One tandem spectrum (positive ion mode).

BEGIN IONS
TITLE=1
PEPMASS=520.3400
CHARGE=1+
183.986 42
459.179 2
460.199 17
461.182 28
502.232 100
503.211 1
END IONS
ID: The ion is C26H51NO7P+. This scan alone may not settle the call. Much of the strong signal is not assigned to this ion. It comes off at 429 s.

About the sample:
Organism or sample type: Homo sapiens
Mass spectrometer: LTQ Velos ETD
Study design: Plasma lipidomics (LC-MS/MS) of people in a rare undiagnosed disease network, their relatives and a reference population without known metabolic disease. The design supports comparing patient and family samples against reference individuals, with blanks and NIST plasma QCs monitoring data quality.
Run details: clinical group: undiagnosed disease network participant (proband or relative); material: blood plasma; method: LC-MS/MS lipidomics positive mode
Title: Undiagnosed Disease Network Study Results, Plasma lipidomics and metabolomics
